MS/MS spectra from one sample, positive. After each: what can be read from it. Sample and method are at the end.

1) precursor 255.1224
55.055/79 C4H7+
83.050/91 C5H7O+
84.960/39
101.060/126 C5H9O2+
119.049/1000 C8H7O+
119.070/47 C5H11O3+
120.053/85
137.060/91 C8H9O2+
159.081/65 C11H11O+ loss of C2H8O4
173.096/64 C12H13O+ loss of CH6O4
191.106/71 C12H15O2+ loss of CH2O2 + H2O
201.091/52 C13H13O2+ loss of 3 H2O
204.933/56
214.917/39
219.101/68 C13H15O3+ loss of 2 H2O
232.928/122
237.112/42
250.938/83
Interpretation: Likely formula C13H18O5 ([M+H]+, ion C13H19O5+). Likely class: Benzene and substituted derivatives. Observed at 2.8 min.
Ranked candidates for C13H18O5 [M+H]+: [3-hydroxy-2,2-bis(hydroxymethyl)propyl] 4-methylbenzoate, Cc1ccc(C(=O)OCC(CO)(CO)CO)cc1 0.38; not listed 0.62

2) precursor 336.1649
73.029/368 C3H5O2+
98.097/57 C6H12N+
116.107/37
144.102/154 C7H14NO2+
170.117/269 C9H16NO2+
171.121/32
179.106/31
188.128/104 C9H18NO3+
216.123/1000 C10H18NO4+
217.086/40 C13H13O3+
217.126/107
240.966/173
273.150/63
Interpretation: Ion formula probably C14H26NO8+. Observed at 2.9 min.

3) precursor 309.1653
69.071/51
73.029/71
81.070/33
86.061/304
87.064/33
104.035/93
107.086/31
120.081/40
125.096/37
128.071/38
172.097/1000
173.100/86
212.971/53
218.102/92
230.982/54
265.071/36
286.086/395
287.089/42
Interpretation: Fragments with one fitting formula: 104.035 C3H6NO3+, 86.061 C4H8NO+. Observed at 2.8 min.

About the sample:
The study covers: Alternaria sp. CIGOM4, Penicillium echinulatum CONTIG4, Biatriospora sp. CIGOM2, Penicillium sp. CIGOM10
Acquired on: Q Exactive Plus
Study design: Fungal strains from deep-sea sediments of the Gulf of Mexico were grown on rice medium under different temperature and light conditions (OSMAC) to explore chemical diversity and antimicrobial potential. Extracts were profiled by LC-MS/MS and molecular networking.
This injection: material: fungal solid rice culture extract; extract: methanol-chloroform 1:1, defatted with hexane
Data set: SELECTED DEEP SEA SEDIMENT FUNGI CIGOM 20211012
Tags: marine fungi, deep-sea sediments, metabolomics
MassIVE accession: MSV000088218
